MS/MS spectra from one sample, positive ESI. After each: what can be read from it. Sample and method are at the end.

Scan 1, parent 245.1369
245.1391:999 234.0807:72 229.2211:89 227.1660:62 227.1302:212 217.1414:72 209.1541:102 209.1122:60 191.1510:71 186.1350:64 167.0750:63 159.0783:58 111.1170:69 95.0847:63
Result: Precursor loses CO to 217.1414. Tentative composition C12H21O5+. A better scan would help confirm this. RT 3.2 min.

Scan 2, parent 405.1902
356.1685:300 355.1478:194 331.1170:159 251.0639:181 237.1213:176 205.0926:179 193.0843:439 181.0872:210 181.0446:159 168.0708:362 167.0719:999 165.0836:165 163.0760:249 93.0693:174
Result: The ion is C22H29O7+. A better scan would help confirm this. Some main peaks are unassigned, so the spectrum may be mixed. RT 3.0 min.

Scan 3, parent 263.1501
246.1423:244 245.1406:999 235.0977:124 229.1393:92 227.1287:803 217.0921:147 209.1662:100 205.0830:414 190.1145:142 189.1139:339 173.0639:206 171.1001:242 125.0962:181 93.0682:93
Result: Precursor loses H2O to 245.1406, 2 H2O to 227.1287. The ion is C12H23O6+. A better scan would help confirm this. RT 3.0 min.

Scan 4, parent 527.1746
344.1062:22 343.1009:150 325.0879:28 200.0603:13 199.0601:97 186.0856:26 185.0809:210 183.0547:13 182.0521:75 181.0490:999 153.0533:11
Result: Fragment formulas: 185.0809 C9H13O4+, 181.0490 C9H9O4+. [M+H]+ of C24H30O13; a weak lead is COc1cc(C(=O)OCC2OC(Oc3cc(OC)c(OC)c(OC)c3)C(O)C(O)C2O)cc(OC)c1O or something close to it. Class: Tannins. (p = 0.53). RT 3.3 min.
Possible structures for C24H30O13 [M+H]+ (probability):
COc1cc(C(=O)OCC2OC(Oc3cc(OC)c(OC)c(OC)c3)C(O)C(O)C2O)cc(OC)c1O 12%
COc1cc(OC)c(OC2OC(COC(=O)c3cc(OC)c(O)c(OC)c3)C(O)C(O)C2O)c(OC)c1 (in silico) 4%
not listed 84%

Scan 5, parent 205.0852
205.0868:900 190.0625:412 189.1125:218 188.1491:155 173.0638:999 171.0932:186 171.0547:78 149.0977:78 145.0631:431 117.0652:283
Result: Precursor loses C2H4O2 to 145.0631. The ion is C12H13O3+. A better scan would help confirm this. Some main peaks are unassigned, so the spectrum may be mixed. RT 3.1 min.

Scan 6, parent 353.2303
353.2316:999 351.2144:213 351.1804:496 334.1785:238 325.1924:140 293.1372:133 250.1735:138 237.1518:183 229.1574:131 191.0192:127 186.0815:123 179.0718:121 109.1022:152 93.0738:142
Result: Tentative composition C20H33O5+. A better scan would help confirm this. RT 3.3 min.

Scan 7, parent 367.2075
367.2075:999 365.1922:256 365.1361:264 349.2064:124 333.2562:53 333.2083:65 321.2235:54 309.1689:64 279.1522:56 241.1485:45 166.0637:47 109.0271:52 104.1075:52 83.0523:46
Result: Tentative composition C18H32NaO6+. A better scan would help confirm this. RT 3.2 min.

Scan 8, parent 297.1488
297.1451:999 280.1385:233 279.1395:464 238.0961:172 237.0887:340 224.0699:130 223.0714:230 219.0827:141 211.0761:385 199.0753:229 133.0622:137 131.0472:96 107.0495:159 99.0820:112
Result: By mass alone: 107.0495 C7H7O+. RT 3.3 min.

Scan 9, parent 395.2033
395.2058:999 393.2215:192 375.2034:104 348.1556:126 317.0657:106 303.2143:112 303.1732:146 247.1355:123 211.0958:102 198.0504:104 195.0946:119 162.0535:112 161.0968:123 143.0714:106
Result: The ion is C19H32NaO7+. This ion alone may not settle the call. RT 3.1 min.

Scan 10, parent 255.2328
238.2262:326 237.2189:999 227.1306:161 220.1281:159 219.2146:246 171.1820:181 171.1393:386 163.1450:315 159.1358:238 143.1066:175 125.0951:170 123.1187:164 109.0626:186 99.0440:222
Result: Tentative composition C16H31O2+. A better scan would help confirm this. RT 3.0 min.

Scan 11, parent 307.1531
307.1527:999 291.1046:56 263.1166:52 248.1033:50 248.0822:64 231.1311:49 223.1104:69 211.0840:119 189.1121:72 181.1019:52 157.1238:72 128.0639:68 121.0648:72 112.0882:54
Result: Tentative composition C17H23O5+. A better scan would help confirm this. RT 3.0 min.

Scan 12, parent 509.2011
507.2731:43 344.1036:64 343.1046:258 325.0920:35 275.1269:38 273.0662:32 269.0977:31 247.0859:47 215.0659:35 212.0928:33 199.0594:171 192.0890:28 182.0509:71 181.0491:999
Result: Tentative composition C25H33O11+. A better scan would help confirm this. (p = 0.81). RT 3.3 min.

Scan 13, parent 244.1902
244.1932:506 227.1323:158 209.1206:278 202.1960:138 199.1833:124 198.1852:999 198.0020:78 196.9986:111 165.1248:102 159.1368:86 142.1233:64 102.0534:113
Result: Precursor loses CH2O2 to 198.1852. By mass alone: 142.1233 C8H16NO+. Tentative formulas, best first: C13H26NO3+ (35% of fragment height). The first would be C13H25NO3 as [M+H]+. RT 3.2 min.

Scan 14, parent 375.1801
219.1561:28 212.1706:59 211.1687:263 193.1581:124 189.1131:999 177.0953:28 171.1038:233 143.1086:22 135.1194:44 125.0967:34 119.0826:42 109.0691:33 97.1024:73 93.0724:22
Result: Likely formula C21H26O6 ([M+H]+, ion C21H27O6+). A better scan would help confirm this. (p = 0.77). RT 3.1 min.

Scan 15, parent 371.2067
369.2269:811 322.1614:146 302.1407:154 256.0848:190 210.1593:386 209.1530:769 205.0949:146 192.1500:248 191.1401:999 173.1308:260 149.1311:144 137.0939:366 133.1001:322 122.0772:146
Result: Precursor loses C6H10O5 to 209.1530. Peaks explained: 209.1530 C13H21O2+, 173.1308 C13H17+, 149.1311 C11H17+, 133.1001 C10H13+. The ion is C19H31O7+. Some main peaks are unassigned, so the spectrum may be mixed. RT 3.0 min.

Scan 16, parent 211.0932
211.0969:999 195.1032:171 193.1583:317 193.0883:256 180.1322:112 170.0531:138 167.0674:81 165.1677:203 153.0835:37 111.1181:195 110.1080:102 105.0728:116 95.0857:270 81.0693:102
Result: By mass alone: 95.0857 C7H11+, 81.0693 C6H9+. RT 3.1 min.

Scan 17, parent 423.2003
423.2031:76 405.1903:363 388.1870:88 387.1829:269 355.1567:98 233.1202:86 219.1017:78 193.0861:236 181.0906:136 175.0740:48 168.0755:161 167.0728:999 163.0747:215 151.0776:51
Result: Precursor loses H2O to 405.1903. Tentative composition C22H31O8+. A better scan would help confirm this. RT 3.0 min.

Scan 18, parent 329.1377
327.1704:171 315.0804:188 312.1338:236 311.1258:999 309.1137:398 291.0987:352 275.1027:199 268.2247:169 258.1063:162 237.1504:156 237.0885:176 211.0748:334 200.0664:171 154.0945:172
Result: Precursor loses H2O to 311.1258. Fragment formulas: 311.1258 C19H19O4+, 211.0748 C14H11O2+. Likely formula C19H20O5 ([M+H]+, ion C19H21O5+). RT 3.1 min.

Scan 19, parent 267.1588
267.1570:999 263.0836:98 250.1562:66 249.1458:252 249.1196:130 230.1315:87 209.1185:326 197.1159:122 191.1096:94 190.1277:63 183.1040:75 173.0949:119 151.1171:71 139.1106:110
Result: Likely formula C15H22O4 ([M+H]+, ion C15H23O4+). RT 3.1 min.

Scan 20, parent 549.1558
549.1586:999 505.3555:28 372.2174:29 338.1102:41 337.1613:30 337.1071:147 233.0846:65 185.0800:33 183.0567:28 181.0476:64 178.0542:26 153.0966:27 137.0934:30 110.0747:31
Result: Tentative composition C24H30NaO13+. A better scan would help confirm this. RT 3.3 min.

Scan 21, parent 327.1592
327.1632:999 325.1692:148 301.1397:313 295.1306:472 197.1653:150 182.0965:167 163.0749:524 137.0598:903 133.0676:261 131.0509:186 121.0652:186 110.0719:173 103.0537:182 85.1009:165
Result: By mass alone: 121.0652 C8H9O+, 103.0537 C8H7+, 85.1009 C6H13+. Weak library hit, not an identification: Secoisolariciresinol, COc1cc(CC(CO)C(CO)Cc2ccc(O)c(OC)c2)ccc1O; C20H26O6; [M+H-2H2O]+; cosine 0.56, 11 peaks. RT 3.0 min.

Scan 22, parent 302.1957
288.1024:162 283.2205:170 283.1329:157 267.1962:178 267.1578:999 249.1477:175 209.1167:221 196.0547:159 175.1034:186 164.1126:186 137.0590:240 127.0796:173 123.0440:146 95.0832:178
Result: Precursor loses H2O + NH3 to 267.1578. The ion is C15H28NO5+. Some main peaks are unassigned, so the spectrum may be mixed. RT 3.2 min.

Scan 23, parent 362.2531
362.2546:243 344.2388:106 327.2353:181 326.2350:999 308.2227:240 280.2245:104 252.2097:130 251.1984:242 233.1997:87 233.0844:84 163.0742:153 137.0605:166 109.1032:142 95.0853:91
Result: Precursor loses 3 H2O to 308.2227. Tentative composition C18H36NO6+. RT 3.3 min.

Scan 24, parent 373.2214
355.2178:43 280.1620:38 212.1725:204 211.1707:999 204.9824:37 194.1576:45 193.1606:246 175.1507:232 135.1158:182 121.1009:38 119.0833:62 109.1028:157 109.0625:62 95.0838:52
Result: The ion is C19H33O7+. A better scan would help confirm this. RT 3.1 min.

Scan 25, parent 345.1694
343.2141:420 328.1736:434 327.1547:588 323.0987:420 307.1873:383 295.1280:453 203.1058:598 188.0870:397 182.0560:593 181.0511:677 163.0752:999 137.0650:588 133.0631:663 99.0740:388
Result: Likely formula C20H24O5 ([M+H]+, ion C20H25O5+). Some main peaks are unassigned, so the spectrum may be mixed. RT 3.0 min.

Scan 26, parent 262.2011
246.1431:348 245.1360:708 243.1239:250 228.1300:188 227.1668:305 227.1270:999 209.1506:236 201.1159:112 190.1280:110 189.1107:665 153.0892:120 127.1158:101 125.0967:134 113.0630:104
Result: Tentative composition C13H28NO4+. A better scan would help confirm this. Some main peaks are unassigned, so the spectrum may be mixed. RT 3.0 min.

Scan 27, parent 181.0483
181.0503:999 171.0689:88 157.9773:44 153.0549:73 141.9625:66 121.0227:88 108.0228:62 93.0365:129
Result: Tentative composition C9H9O4+. A better scan would help confirm this. RT 3.2 min.

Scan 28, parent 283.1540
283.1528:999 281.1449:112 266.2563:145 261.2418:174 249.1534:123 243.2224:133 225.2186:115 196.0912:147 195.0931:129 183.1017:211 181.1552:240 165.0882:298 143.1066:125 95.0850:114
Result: Tentative composition C15H23O5+. A better scan would help confirm this. RT 3.2 min.

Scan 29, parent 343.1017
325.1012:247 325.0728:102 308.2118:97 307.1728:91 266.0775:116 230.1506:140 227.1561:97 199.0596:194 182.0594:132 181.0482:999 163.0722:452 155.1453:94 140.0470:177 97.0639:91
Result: Precursor loses C6H10O5 to 181.0482. Fragments: 199.0596 C9H11O5+, 181.0482 C9H9O4+. Tentative composition C15H19O9+. (p = 0.58). RT 3.3 min.

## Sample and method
Source: Homo sapiens
Acquired on: maXis
Preparation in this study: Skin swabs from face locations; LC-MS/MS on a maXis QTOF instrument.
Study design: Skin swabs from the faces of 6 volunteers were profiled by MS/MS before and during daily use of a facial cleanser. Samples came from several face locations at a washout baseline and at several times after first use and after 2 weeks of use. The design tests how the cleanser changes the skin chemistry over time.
Run details: treatment: Colgate facial cleanser; material: facial skin swab; time: day 14, 24 hours after use
Study: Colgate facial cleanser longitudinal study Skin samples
Keywords: Facial cleanser, skin, temporal
MassIVE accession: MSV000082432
